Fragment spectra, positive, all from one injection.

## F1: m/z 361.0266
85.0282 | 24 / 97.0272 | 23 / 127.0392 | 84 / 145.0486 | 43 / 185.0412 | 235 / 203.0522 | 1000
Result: Reads as inorganic or metal-containing ion. A better scan would help confirm this. Observed at 13 s.

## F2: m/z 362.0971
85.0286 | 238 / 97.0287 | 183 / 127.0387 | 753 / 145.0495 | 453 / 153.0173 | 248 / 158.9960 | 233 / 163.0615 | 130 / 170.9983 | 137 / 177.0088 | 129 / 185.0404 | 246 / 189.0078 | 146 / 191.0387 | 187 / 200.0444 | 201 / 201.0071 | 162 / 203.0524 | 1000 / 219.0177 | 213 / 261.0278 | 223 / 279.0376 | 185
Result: Neutral losses: C6H10O5 to 200.0444. Low-mass fragments fit 85.0286 C4H5O2+. Observed at 24 s.

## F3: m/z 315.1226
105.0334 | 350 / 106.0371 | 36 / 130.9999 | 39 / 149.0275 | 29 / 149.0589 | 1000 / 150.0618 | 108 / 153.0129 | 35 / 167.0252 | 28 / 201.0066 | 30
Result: Likely Diethylene glycol dibenzoate, O=C(OCCOCCOC(=O)c1ccccc1)c1ccccc1 or a close isomer (C18H18O5, [M+H]+). Observed at 34 s.
Assigned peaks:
149.0589: C9H9O2+
105.0334: C7H5O+
Structure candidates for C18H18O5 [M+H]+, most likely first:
Diethylene glycol dibenzoate, O=C(OCCOCCOC(=O)c1ccccc1)c1ccccc1, p=42%
something else, p=58%

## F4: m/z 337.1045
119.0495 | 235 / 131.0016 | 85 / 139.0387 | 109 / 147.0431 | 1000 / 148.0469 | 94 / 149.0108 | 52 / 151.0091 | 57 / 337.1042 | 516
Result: Likely Diethylene glycol dibenzoate, O=C(OCCOCCOC(=O)c1ccccc1)c1ccccc1 (C18H18O5, [M+Na]+). Another ion of the same compound would help confirm this. Observed at 84 s.
Assigned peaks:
337.1042: precursor
147.0431: C9H7O2+
139.0387: C7H7O3+
119.0495: C8H7O+

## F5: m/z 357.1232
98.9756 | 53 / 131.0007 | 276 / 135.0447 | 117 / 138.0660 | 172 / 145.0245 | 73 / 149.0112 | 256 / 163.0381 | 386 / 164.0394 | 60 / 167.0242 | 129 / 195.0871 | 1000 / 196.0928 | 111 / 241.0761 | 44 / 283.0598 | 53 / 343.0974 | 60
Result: Ranked ion formulas (unconfirmed): C14H21N4O5S+ (96% of fragment height). Observed at 124 s.

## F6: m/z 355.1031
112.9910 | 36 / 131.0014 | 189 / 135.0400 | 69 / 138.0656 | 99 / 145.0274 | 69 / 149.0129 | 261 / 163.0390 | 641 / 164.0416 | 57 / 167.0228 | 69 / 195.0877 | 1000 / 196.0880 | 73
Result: Composition C16H19O9+; not identified further. A better scan would help confirm this. Observed at 134 s.

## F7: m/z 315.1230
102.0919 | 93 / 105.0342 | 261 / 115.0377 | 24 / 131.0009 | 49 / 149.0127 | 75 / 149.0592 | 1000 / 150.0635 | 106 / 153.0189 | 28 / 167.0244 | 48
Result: Likely Diethylene glycol dibenzoate, O=C(OCCOCCOC(=O)c1ccccc1)c1ccccc1 or a close isomer (C18H18O5, [M+H]+). Observed at 155 s.
Assigned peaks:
149.0592: C9H9O2+
105.0342: C7H5O+
Structure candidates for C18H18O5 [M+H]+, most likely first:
Diethylene glycol dibenzoate, O=C(OCCOCCOC(=O)c1ccccc1)c1ccccc1, p=42%
something else, p=58%

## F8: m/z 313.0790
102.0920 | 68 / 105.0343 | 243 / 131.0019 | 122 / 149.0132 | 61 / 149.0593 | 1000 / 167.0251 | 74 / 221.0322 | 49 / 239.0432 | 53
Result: Ranked ion formulas (unconfirmed): C14H12F3N2O3+ (100% of fragment height). The first would be C14H11F3N2O3 as [M+H]+. Assuming C14H12F3N2O3+: assigned ions: 239.0432 C11H6F3N2O+, 221.0322 C11H4F3N2+. Observed at 159 s.

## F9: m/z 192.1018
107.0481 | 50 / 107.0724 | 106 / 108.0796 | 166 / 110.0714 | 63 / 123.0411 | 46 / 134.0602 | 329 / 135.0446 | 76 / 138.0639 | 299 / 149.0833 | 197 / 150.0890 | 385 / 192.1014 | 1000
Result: Composition C11H14NO2+; not identified further. Class: Pyridines and derivatives. Observed at 163 s.
Assigned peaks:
192.1014: precursor
135.0446: C8H7O2+
134.0602: C8H8NO+
108.0796: C7H10N+
107.0481: C7H7O+

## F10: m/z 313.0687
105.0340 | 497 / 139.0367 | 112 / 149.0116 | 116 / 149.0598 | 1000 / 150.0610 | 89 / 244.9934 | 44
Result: Likely epicatechin, Oc1cc(O)c2c(c1)OC(c1ccc(O)c(O)c1)C(O)C2 (C15H14O6, [M+Na]+). Class: Flavonoids. Another ion of the same compound would help confirm this. Observed at 185 s.
Assigned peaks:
149.0598: C9H9O2+
139.0367: C5H8NaO3+
105.0340: C7H5O+

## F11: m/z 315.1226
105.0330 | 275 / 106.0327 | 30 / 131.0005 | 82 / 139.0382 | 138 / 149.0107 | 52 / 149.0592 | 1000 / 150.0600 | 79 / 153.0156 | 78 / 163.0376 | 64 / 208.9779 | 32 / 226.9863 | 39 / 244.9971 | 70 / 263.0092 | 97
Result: Likely Diethylene glycol dibenzoate, O=C(OCCOCCOC(=O)c1ccccc1)c1ccccc1 (C18H18O5, [M+H]+). A better scan would help confirm this. Observed at 199 s.
Assigned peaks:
163.0376: C9H7O3+
149.0592: C9H9O2+
139.0382: C7H7O3+
105.0330: C7H5O+ benzoyl
Structure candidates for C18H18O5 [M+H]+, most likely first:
Diethylene glycol dibenzoate, O=C(OCCOCCOC(=O)c1ccccc1)c1ccccc1, p=77%
something else, p=23%

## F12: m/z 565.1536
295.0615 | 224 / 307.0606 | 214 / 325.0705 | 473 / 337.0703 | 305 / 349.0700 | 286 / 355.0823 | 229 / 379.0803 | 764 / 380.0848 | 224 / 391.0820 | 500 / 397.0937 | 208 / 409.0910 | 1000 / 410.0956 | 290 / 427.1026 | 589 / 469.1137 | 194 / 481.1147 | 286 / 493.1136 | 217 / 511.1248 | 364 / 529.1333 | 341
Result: Composition C26H29O14+; not identified further. Class: Flavonoids. Observed at 210 s.
Assigned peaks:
529.1333: C26H25O12+
511.1248: C26H23O11+
493.1136: C26H21O10+
481.1147: C25H21O10+
469.1137: C24H21O10+
427.1026: C22H19O9+
397.0937: C21H17O8+
355.0823: C19H15O7+
337.0703: C19H13O6+
325.0705: C18H13O6+
307.0606: C18H11O5+
295.0615: C17H11O5+

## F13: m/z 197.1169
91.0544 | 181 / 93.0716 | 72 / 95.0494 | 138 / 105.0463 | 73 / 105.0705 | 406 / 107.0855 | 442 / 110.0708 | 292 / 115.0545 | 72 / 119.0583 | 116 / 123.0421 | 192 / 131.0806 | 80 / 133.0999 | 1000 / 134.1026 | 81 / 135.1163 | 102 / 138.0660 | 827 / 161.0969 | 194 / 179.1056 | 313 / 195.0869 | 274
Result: Tentatively Loliolide, CC1(C)CC(O)CC2(C)OC(=O)C=C12 (C11H16O3, [M+H]+). Observed at 221 s.
Assigned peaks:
179.1056: C11H15O2+
161.0969: C11H13O+
135.1163: C10H15+
133.0999: C10H13+
115.0545: C9H7+
107.0855: C8H11+
105.0705: C8H9+
95.0494: C6H7O+
91.0544: C7H7+
Structure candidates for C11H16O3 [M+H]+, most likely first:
Loliolide, CC1(C)CC(O)CC2(C)OC(=O)C=C12, p=65%
CC1(C)CC2=CC(=O)OC2C(C)(O)C1, p=6%
something else, p=29%

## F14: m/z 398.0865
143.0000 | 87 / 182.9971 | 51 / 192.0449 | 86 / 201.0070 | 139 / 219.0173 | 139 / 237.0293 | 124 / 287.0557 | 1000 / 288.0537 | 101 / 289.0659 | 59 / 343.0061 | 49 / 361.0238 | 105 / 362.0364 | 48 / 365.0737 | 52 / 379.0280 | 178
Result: Ranked ion formulas (unconfirmed): C17H16F3N3O3P+ (76% of fragment height). Observed at 231 s.

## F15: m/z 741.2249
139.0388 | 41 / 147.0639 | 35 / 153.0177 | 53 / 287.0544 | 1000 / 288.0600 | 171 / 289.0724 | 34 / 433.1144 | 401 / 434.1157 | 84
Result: [M+H]+ of C33H40O19; a weak lead is CC1OC(Oc2c(-c3ccc(O)cc3)oc3cc(OC4OC(CO)C(O)C(O)C4OC4OC(C)C(O)C(O)C4O)cc(O)c3c2=O)C(O)C(O)C1O or something close to it. Class: Flavonoids. Observed at 231 s.
Assigned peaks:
433.1144: C21H21O10+
287.0544: C15H11O6+
153.0177: C7H5O4+
139.0388: C7H7O3+
Structure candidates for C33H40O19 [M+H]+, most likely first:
CC1OC(Oc2cc(O)c3c(=O)c(OC4OC(C)C(O)C(O)C4OC4OC(CO)C(O)C(O)C4O)c(-c4ccc(O)cc4)oc3c2)C(O)C(O)C1O, p=13%
CC1OC(Oc2cc(O)c3c(=O)c(OC4OC(C)C(OC5OC(CO)C(O)C(O)C5O)C(O)C4O)c(-c4ccc(O)cc4)oc3c2)C(O)C(O)C1O, p=13%
Kaempferol-3-Glucoside-2''-Rhamnoside-7-Rhamnoside, CC1OC(Oc2cc(O)c3c(=O)c(OC4OC(CO)C(O)C(O)C4OC4OC(C)C(O)C(O)C4O)c(-c4ccc(O)cc4)oc3c2)C(O)C(O)C1O, p=8%
CC1OC(Oc2c(-c3ccc(O)cc3)oc3cc(OC4OC(CO)C(O)C(O)C4OC4OC(C)C(O)C(O)C4O)cc(O)c3c2=O)C(O)C(O)C1O, p=8%
something else, p=58%

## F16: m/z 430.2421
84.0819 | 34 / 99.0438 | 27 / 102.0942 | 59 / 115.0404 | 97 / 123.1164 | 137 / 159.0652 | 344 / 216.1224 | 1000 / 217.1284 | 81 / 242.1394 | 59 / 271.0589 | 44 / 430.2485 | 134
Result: Likely COC(=O)CCC(=O)OCCN1C(C)(C)CC(OC(=O)CCC(=O)OC)CC1(C)C (C21H35NO8, [M+H]+). Class: Carboxylic acids and derivatives. Observed at 234 s.
Assigned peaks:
242.1394: C12H20NO4+
216.1224: C10H18NO4+
159.0652: C7H11O4+
123.1164: C9H15+
Structure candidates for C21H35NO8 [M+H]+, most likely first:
COC(=O)CCC(=O)OCCN1C(C)(C)CC(OC(=O)CCC(=O)OC)CC1(C)C, p=78%
something else, p=22%

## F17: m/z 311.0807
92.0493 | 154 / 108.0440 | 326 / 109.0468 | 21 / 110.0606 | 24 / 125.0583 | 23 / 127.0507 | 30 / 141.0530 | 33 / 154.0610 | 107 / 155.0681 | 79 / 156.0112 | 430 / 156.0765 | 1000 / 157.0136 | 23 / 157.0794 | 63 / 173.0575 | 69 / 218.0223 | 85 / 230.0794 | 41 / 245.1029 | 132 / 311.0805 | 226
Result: Likely Sulfadimethoxine, COc1cc(NS(=O)(=O)c2ccc(N)cc2)nc(OC)n1 (C12H14N4O4S, [M+H]+). Class: Benzene and substituted derivatives. Observed at 260 s.
Assigned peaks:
311.0805: precursor
245.1029: C12H13N4O2+
218.0223: C6H8N3O4S+
156.0765: C6H10N3O2+
156.0112: C6H6NO2S+
154.0610: C6H8N3O2+
108.0440: C6H6NO+
92.0493: C6H6N+
Structure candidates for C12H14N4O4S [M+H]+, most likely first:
Sulfadimethoxine, COc1cc(NS(=O)(=O)c2ccc(N)cc2)nc(OC)n1, p=79%
sulphamoprine, COc1cc(OC)nc(NS(=O)(=O)c2ccc(N)cc2)n1, p=9%
Sulfadoxine, COc1ncnc(NS(=O)(=O)c2ccc(N)cc2)c1OC, p=5%
something else, p=7%

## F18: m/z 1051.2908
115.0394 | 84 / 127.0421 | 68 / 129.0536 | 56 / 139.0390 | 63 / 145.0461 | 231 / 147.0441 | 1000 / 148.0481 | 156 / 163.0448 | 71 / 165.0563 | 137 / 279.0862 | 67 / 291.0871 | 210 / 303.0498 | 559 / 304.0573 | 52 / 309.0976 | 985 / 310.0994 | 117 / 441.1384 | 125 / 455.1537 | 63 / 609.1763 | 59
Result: C47H55O27+; most likely C47H54O27 as [M+H]+. No structure assigned. Class: Flavonoids. Observed at 264 s.
Assigned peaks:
455.1537: C21H27O11+
441.1384: C20H25O11+
309.0976: C15H17O7+
303.0498: C15H11O7+
291.0871: C15H15O6+
279.0862: C14H15O6+
147.0441: C9H7O2+
139.0390: C7H7O3+
129.0536: C6H9O3+
115.0394: C5H7O3+
Structure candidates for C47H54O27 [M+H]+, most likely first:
Camelliquercetiside A, CC1OC(OCC2OC(Oc3c(-c4ccc(O)c(O)c4)oc4cc(O)cc(O)c4c3=O)C(OC(=O)C=Cc3ccc(O)cc3)C(OC3OCC(O)C(O)C3O)C2O)C(O)C(OC2OC(CO)C(O)C(O)C2O)C1O, p=11%
something else, p=89%

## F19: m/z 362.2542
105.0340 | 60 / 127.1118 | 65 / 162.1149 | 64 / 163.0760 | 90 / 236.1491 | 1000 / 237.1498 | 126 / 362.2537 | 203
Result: Ranked ion formulas (unconfirmed): C18H36NO6+ (75% of fragment height). Assuming C18H36NO6+: fragment formulas: 236.1491 C10H22NO5+, 163.0760 C10H11O2+, 127.1118 C8H15O+, 105.0340 C7H5O+. Observed at 278 s.

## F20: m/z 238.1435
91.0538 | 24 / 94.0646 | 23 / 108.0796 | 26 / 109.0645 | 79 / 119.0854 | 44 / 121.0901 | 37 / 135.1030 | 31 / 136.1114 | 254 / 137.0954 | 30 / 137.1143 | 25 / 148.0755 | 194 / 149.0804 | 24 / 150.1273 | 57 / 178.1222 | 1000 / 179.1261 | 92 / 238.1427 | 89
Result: C13H20NO3+; most likely C13H19NO3 as [M+H]+. No structure assigned. Observed at 325 s.
Assigned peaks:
238.1427: precursor
178.1222: C11H16NO+
150.1273: C10H16N+
148.0755: C9H10NO+
136.1114: C9H14N+
119.0854: C9H11+
109.0645: C7H9O+

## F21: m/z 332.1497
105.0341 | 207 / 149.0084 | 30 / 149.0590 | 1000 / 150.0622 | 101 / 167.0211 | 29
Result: Likely Diethylene glycol dibenzoate, O=C(OCCOCCOC(=O)c1ccccc1)c1ccccc1 or a close isomer (C18H18O5, [M+NH4]+). Class: Benzene and substituted derivatives. Observed at 326 s.
Assigned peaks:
149.0590: C9H9O2+
105.0341: C7H5O+
Structure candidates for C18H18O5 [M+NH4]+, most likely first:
Diethylene glycol dibenzoate, O=C(OCCOCCOC(=O)c1ccccc1)c1ccccc1, p=49%
something else, p=51%

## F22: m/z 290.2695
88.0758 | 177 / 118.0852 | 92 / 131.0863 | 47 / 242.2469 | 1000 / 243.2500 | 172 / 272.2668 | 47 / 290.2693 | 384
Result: Ion formula probably C16H36NO3+. Observed at 350 s.
Assigned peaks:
290.2693: precursor
242.2469: C15H32NO+
118.0852: C5H12NO2+
88.0758: C4H10NO+
Structure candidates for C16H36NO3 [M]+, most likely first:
dodecyl-hydroxy-bis(2-hydroxyethyl)azanium, CCCCCCCCCCCC[N+](O)(CCO)CCO, p=43%
something else, p=57%

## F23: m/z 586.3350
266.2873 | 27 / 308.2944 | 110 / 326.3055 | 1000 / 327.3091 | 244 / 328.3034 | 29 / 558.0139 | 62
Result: A weak lead: PI-Cer 20:0;O2, C26H52NO11P, [M+H]+. Observed at 386 s.
Assigned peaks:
326.3055: C20H40NO2+
308.2944: C20H38NO+

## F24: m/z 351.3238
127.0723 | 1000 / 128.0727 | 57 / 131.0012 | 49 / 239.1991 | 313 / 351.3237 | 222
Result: C19H39N6+; most likely C19H38N6 as [M+H]+. No structure assigned. Class: Triazines. Observed at 406 s.
Assigned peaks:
351.3237: precursor
239.1991: C11H23N6+
Structure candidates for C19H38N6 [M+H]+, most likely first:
CC(C)(C)CC(C)(C)Nc1nc(N)nc(NC(C)(C)CC(C)(C)C)n1 (in silico), p=15%
CCC(C)(C)C(C)(C)N(c1nc(N)nc(N)n1)C(C)(C)C(C)(C)CC, p=6%
something else, p=79%

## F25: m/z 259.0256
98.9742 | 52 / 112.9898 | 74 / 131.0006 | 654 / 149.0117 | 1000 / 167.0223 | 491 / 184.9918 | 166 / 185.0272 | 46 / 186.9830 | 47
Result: Reads as metal adduct ion. Observed at 416 s.

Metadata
Source given for the study: food metagenome
Instrument: maXis
Material: beverage
Method: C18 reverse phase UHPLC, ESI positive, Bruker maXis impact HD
Setting: liquid
Food category: beverage_nonalcoholic
Extract: ethanol-water (9:1)
Study: GFOP - Food - Beverage - Data set 1
Repository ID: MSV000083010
